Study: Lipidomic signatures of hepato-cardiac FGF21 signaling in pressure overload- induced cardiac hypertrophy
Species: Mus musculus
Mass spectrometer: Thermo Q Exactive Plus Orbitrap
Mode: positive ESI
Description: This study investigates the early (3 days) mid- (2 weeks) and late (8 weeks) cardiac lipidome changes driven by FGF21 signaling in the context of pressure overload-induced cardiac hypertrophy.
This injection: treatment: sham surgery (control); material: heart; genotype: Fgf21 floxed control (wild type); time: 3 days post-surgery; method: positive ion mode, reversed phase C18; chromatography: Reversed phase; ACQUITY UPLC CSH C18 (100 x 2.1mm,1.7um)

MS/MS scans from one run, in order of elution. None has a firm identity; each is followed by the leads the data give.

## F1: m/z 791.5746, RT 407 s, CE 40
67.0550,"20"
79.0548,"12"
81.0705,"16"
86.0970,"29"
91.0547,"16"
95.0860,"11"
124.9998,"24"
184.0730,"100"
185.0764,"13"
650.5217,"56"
Likely the lipid PC O-38:7 (C46H80NO7P, [M+H]+). What was isolated is the M+1 isotope of that ion. The spectrum may be mixed.

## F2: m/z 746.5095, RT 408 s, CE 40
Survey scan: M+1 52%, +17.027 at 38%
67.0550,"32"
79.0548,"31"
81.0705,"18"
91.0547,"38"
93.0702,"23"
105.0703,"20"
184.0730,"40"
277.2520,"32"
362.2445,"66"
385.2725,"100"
Likely formula C43H72NO7P ([M+H]+, ion C43H73NO7P+).

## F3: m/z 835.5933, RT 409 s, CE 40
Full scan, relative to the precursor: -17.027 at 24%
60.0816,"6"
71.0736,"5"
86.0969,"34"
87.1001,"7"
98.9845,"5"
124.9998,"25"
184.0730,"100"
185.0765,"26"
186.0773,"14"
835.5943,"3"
Ion formula probably C47H84N2O8P+. Another ion of the same compound would help confirm this.

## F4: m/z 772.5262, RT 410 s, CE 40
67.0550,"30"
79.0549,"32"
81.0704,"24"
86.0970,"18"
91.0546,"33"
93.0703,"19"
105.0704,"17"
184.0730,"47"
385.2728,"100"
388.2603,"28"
Likely formula C45H74NO7P ([M+H]+, ion C45H75NO7P+). Class: Glycerophospholipids. A better scan would help confirm this.

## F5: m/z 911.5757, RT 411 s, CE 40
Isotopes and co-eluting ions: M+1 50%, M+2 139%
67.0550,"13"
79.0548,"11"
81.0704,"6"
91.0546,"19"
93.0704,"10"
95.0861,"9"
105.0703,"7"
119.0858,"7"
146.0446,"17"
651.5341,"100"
Small ions: 119.0858 C9H11+, 105.0703 C8H9+, 95.0861 C7H11+, 93.0704 C7H9+, 91.0546 C7H7+, 81.0704 C6H9+, 79.0548 C6H7+, 67.0550 C5H7+. Often a marker: 91.0546 (benzyl or tropylium); isomers are possible.

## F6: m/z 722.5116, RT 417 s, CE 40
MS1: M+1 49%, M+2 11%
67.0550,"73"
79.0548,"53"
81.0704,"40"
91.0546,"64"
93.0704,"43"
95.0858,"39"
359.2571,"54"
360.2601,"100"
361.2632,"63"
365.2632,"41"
Likely formula C41H72NO7P ([M+H]+, ion C41H73NO7P+).

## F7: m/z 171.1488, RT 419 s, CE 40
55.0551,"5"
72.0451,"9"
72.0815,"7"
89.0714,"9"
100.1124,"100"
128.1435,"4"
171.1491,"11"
Likely formula C9H18N2O ([M+H]+, ion C9H19N2O+). The spectrum may be mixed.
Possible structures for C9H18N2O [M+H]+ (probability): 2-amino-N-cyclohexylpropanamide, CC(N)C(=O)NC1CCCCC1 (0.21) | something else (0.79)

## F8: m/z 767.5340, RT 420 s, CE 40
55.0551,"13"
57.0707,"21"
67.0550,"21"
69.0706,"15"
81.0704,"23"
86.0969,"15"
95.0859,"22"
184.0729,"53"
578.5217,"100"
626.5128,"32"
Small ions: 95.0859 C7H11+, 86.0969 C5H12N+, 81.0704 C6H9+, 69.0706 C5H9+, 67.0550 C5H7+, 57.0707 C4H9+, 55.0551 C4H7+. The spectrum may be mixed.
